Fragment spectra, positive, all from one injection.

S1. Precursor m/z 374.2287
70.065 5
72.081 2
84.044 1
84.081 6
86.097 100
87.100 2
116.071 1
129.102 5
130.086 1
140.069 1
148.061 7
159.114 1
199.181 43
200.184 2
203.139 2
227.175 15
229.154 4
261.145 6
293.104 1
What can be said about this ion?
Tentatively Ile-Ile-Glu, CCC(C)C(N)C(=O)NC(C(=O)NC(CCC(=O)O)C(=O)O)C(C)CC or a related isomer (C17H31N3O6, [M+H]+). Observed at 1.8 min.
Ranked candidates for C17H31N3O6 [M+H]+: Ile-Ile-Glu, CCC(C)C(N)C(=O)NC(C(=O)NC(CCC(=O)O)C(=O)O)C(C)CC, p=11%; Leu-Leu-Glu, CC(C)CC(N)C(=O)NC(CC(C)C)C(=O)NC(CCC(=O)O)C(=O)O, p=10%; Ile-Leu-Glu, CCC(C)C(N)C(=O)NC(CC(C)C)C(=O)NC(CCC(=O)O)C(=O)O, p=7%; Leu-Ile-Glu, CCC(C)C(NC(=O)C(N)CC(C)C)C(=O)NC(CCC(=O)O)C(=O)O, p=5%; none of these, p=67%
Peak formulas, by exact mass: 70.065 C4H8N+; 84.081 C5H10N+; 86.097 C5H12N+; 129.102 C6H13N2O+; 148.061 C5H10NO4+; 199.181 C11H23N2O+; 227.175 C12H23N2O2+; 261.145 C11H21N2O5+

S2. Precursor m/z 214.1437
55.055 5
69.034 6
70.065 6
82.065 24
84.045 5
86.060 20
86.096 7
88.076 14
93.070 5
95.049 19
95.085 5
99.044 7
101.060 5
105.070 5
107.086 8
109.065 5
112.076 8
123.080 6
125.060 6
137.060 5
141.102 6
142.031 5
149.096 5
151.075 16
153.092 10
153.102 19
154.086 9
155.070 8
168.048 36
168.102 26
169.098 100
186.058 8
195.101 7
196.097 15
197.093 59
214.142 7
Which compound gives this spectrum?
Tentative composition C11H20NO3+. Observed at 1.7 min.

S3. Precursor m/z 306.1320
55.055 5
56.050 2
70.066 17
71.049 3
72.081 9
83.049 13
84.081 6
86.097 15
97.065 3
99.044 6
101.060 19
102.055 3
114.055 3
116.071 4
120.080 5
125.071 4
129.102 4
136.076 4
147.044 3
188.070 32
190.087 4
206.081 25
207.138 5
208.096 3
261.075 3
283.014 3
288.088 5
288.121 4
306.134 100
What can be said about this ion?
Tentative composition C16H20NO5+. The call may need more than this one scan. Observed at 1.8 min.
Peak formulas, by exact mass: 55.055 C4H7+; 56.050 C3H6N+; 70.066 C4H8N+; 71.049 C4H7O+; 72.081 C4H10N+; 83.049 C5H7O+; 84.081 C5H10N+; 86.097 C5H12N+; 97.065 C6H9O+; 99.044 C5H7O2+; 101.060 C5H9O2+; 102.055 C4H8NO2+; 114.055 C5H8NO2+; 116.071 C5H10NO2+; 120.080 C8H10N+; 136.076 C8H10NO+; 147.044 C9H7O2+; 188.070 C11H10NO2+; 190.087 C11H12NO2+; 206.081 C11H12NO3+; 207.138 C13H19O2+; 208.096 C11H14NO3+; 261.075 C14H13O5+; 306.134 precursor

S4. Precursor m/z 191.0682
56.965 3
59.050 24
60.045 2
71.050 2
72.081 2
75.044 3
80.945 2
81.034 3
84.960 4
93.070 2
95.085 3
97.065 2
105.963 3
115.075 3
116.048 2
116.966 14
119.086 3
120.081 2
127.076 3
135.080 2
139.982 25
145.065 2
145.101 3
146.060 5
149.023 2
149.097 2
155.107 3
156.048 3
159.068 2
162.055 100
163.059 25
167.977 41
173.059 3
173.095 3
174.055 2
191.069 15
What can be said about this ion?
Ion formula C9H12NaO3+; adduct and structure open. Another ion of the same compound would help confirm this. Much of the strong signal is not assigned to this ion. Observed at 1.7 min.

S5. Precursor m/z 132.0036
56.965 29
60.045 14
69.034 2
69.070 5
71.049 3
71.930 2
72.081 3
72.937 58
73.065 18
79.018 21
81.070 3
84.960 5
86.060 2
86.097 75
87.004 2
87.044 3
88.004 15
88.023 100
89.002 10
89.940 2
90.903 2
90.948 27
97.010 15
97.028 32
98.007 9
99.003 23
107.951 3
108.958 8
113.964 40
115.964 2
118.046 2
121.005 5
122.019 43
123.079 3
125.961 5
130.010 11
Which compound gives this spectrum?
Formula: undetermined. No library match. Observed at 1.8 min.

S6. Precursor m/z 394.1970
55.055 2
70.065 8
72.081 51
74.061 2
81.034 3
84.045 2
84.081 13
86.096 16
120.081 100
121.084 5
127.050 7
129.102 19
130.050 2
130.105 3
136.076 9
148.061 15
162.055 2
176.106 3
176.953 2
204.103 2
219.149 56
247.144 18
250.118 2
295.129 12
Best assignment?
Tentatively Val-Phe-Glu, CC(C)C(N)C(=O)NC(Cc1ccccc1)C(=O)NC(CCC(=O)O)C(=O)O or a related isomer (C19H27N3O6, [M+H]+). Observed at 1.6 min.
Ranked candidates for C19H27N3O6 [M+H]+: Val-Phe-Glu, CC(C)C(N)C(=O)NC(Cc1ccccc1)C(=O)NC(CCC(=O)O)C(=O)O, p=53%; none of these, p=47%
Peak formulas, by exact mass: 70.065 C4H8N+; 72.081 C4H10N+; 84.081 C5H10N+; 86.096 C5H12N+; 120.081 C8H10N+; 127.050 C5H7N2O2+; 129.102 C6H13N2O+; 136.076 C8H10NO+; 148.061 C5H10NO4+; 219.149 C13H19N2O+; 247.144 C14H19N2O2+; 295.129 C14H19N2O5+

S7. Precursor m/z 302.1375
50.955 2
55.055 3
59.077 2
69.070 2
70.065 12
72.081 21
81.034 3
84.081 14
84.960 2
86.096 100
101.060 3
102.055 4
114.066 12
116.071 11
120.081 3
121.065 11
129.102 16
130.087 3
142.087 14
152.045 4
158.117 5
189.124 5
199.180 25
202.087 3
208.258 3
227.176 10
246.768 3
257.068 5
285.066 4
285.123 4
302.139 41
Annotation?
Tentative composition C17H20NO4+. Observed at 1.7 min.
Peak formulas, by exact mass: 70.065 C4H8N+; 72.081 C4H10N+; 84.081 C5H10N+; 86.096 C5H12N+; 116.071 C5H10NO2+; 121.065 C8H9O+; 142.087 C7H12NO2+; 302.139 precursor

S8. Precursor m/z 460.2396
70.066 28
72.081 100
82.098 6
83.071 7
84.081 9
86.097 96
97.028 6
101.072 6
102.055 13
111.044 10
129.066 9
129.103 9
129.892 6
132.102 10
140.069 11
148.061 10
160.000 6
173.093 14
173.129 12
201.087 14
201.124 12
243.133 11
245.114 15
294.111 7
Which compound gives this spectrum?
Ion C19H34N5O8+, likely [M+H]+ of C19H33N5O8; structure open. Observed at 1.6 min.
Peak formulas, by exact mass: 70.066 C4H8N+; 72.081 C4H10N+; 84.081 C5H10N+; 86.097 C5H12N+; 97.028 C5H5O2+; 101.072 C4H9N2O+; 102.055 C4H8NO2+; 111.044 C6H7O2+; 129.066 C5H9N2O2+; 129.103 C6H13N2O+; 132.102 C6H14NO2+; 140.069 C5H8N4O+•; 148.061 C5H10NO4+; 173.093 C7H13N2O3+; 173.129 C8H17N2O2+; 201.087 C8H13N2O4+; 201.124 C9H17N2O3+; 243.133 C11H19N2O4+; 245.114 C10H17N2O5+

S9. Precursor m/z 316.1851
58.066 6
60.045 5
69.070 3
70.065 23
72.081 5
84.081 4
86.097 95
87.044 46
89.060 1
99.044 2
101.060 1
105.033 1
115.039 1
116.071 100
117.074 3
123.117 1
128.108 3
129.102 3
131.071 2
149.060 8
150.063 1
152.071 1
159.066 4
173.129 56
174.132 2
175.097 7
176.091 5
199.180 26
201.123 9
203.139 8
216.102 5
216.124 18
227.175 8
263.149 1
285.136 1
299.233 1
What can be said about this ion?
Tentatively Ser-Leu-Pro, CC(C)CC(NC(=O)C(N)CO)C(=O)N1CCCC1C(=O)O or a related isomer (C14H25N3O5, [M+H]+). Likely class: Carboxylic acids and derivatives. Observed at 1.7 min.
Ranked candidates for C14H25N3O5 [M+H]+: Ser-Ile-Pro, CCC(C)C(NC(=O)C(N)CO)C(=O)N1CCCC1C(=O)O, p=17%; Ser-Leu-Pro, CC(C)CC(NC(=O)C(N)CO)C(=O)N1CCCC1C(=O)O, p=5%; Ile-Ser-Pro, CCC(C)C(N)C(=O)NC(CO)C(=O)N1CCCC1C(=O)O, p=5%; none of these, p=73%
Peak formulas, by exact mass: 58.066 C3H8N+; 60.045 C2H6NO+; 70.065 C4H8N+; 72.081 C4H10N+; 86.097 C5H12N+; 87.044 C4H7O2+; 116.071 C5H10NO2+; 149.060 C9H9O2+; 173.129 C8H17N2O2+; 175.097 C8H15O4+; 176.091 C7H14NO4+; 199.180 C11H23N2O+; 201.123 C9H17N2O3+; 203.139 C9H19N2O3+; 216.102 C13H14NO2+; 216.124 C10H18NO4+; 227.175 C12H23N2O2+

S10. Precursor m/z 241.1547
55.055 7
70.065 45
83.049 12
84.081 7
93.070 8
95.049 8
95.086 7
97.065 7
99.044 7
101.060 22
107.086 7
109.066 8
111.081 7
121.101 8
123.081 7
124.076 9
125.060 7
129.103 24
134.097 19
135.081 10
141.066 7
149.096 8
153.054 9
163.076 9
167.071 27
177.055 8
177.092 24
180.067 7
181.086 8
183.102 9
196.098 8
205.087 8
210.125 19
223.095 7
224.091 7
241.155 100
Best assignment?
Neutral losses: C2H7N to 196.098. Ranked ion formulas (unconfirmed): C12H21N2O3+ (score 0.64, explains 92%). The first would be C12H20N2O3 as [M+H]+. Assuming C12H21N2O3+: fragments: 196.098 C10H14NO3+, 183.102 C10H15O3+, 181.086 C10H13O3+, 177.092 C11H13O2+, 167.071 C9H11O3+, 163.076 C10H11O2+, 153.054 C8H9O3+, 149.096 C10H13O+, 141.066 C6H9N2O2+, 135.081 C9H11O+, 134.097 C9H12N+, 129.103 C6H13N2O+, 125.060 C7H9O2+, 124.076 C7H10NO+, 123.081 C8H11O+, 121.101 C9H13+, 111.081 C7H11O+, 109.066 C7H9O+, 107.086 C8H11+, 101.060 C5H9O2+, 99.044 C5H7O2+, 97.065 C6H9O+, 95.086 C7H11+, 95.049 C6H7O+, 93.070 C7H9+, 84.081 C5H10N+, 83.049 C5H7O+, 70.065 C4H8N+, 55.055 C4H7+. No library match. Observed at 1.7 min.

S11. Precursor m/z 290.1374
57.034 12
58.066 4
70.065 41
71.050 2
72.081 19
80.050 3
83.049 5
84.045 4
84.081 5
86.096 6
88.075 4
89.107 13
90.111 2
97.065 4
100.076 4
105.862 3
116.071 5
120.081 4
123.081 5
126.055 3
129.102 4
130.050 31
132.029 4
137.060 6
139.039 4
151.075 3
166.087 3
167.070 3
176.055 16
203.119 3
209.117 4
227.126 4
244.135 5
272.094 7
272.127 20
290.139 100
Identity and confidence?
Tentative composition C16H20NO4+. Observed at 1.7 min.
Peak formulas, by exact mass: 57.034 C3H5O+; 58.066 C3H8N+; 70.065 C4H8N+; 71.050 C4H7O+; 72.081 C4H10N+; 80.050 C5H6N+; 83.049 C5H7O+; 84.045 C4H6NO+; 84.081 C5H10N+; 86.096 C5H12N+; 88.075 C4H10NO+; 97.065 C6H9O+; 100.076 C5H10NO+; 116.071 C5H10NO2+; 120.081 C8H10N+; 123.081 C8H11O+; 126.055 C6H8NO2+; 130.050 C5H8NO3+; 132.029 C4H6NO4+; 137.060 C8H9O2+; 139.039 C7H7O3+; 151.075 C9H11O2+; 166.087 C9H12NO2+; 167.070 C9H11O3+; 209.117 C12H17O3+; 244.135 C15H18NO2+; 272.127 C16H18NO3+; 290.139 precursor

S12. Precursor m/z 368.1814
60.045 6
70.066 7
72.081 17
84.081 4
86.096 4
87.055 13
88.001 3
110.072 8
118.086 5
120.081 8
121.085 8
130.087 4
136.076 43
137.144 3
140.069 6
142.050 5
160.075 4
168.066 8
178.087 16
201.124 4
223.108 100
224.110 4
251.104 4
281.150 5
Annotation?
[M+H]+ of C17H25N3O6; probably Ser-Tyr-Val, CC(C)C(NC(=O)C(Cc1ccc(O)cc1)NC(=O)C(N)CO)C(=O)O or a near isomer. Observed at 1.7 min.
Ranked candidates for C17H25N3O6 [M+H]+: Ser-Tyr-Val, CC(C)C(NC(=O)C(Cc1ccc(O)cc1)NC(=O)C(N)CO)C(=O)O, p=71%; Tyr-Ser-Val, CC(C)C(NC(=O)C(CO)NC(=O)C(N)Cc1ccc(O)cc1)C(=O)O, p=7%; none of these, p=22%
Peak formulas, by exact mass: 60.045 C2H6NO+; 70.066 C4H8N+; 72.081 C4H10N+; 84.081 C5H10N+; 86.096 C5H12N+; 87.055 C3H7N2O+; 110.072 C5H8N3+; 118.086 C5H12NO2+; 120.081 C8H10N+; 136.076 C8H10NO+; 142.050 C6H8NO3+; 160.075 C10H10NO+; 168.066 C8H10NO3+; 178.087 C10H12NO2+; 223.108 C11H15N2O3+; 281.150 C14H21N2O4+

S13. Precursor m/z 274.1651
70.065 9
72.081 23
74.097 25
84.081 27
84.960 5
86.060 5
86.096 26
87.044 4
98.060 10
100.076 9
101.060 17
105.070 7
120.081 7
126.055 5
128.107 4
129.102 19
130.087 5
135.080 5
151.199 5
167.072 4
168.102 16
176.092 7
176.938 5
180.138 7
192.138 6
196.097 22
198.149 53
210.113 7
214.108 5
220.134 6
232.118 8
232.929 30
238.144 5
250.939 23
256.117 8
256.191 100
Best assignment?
By mass alone: 129.102 C6H13N2O+, 86.096 C5H12N+, 86.060 C4H8NO+, 84.081 C5H10N+, 74.097 C4H12N+, 72.081 C4H10N+, 70.065 C4H8N+. Commonly read as 86.096 (leucine or isoleucine immonium), 84.081 (lysine or pipecolate immonium), though other structures fit. Formula: undetermined. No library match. Observed at 1.7 min.

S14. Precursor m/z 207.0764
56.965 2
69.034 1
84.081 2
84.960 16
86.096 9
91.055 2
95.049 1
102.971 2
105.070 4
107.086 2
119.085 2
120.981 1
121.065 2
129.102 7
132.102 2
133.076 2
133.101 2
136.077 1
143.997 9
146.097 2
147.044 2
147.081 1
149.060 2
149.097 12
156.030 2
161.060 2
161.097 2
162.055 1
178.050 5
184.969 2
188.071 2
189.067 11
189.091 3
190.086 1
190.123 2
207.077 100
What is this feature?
Neutral losses: H2O to 189.067, C2H2O3 to 133.076. By mass alone: 136.077 C8H10NO+, 133.076 C8H9N2+, 132.102 C6H14NO2+, 121.065 C8H9O+, 119.085 C9H11+, 107.086 C8H11+, 105.070 C8H9+, 91.055 C7H7+. Formula: undetermined. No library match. Observed at 1.6 min.

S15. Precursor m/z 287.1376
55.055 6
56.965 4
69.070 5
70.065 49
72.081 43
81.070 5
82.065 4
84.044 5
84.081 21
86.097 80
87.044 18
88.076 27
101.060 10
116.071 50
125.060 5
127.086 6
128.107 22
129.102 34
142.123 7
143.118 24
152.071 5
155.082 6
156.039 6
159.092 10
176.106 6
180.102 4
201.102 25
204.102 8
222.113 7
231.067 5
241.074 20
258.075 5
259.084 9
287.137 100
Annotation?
By mass alone: 159.092 C10H11N2+, 152.071 C8H10NO2+, 142.123 C8H16NO+, 116.071 C5H10NO2+, 88.076 C4H10NO+, 87.044 C4H7O2+, 86.097 C5H12N+, 84.081 C5H10N+, 84.044 C4H6NO+, 82.065 C5H8N+, 81.070 C6H9+, 72.081 C4H10N+, 70.065 C4H8N+, 69.070 C5H9+, 55.055 C4H7+. Commonly read as 86.097 (leucine or isoleucine immonium), 84.081 (lysine or pipecolate immonium), 70.065 (proline immonium), though other structures fit. Ranked ion formulas (unconfirmed): C16H19N2O3+ (score 0.26, explains 97%). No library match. Observed at 1.7 min.

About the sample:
Species: Homo sapiens
Acquired on: Q Exactive
Sample metadata: material: feces; method: C18 RP-UHPLC Q Exactive positive; dose: 20 mg feces
Study: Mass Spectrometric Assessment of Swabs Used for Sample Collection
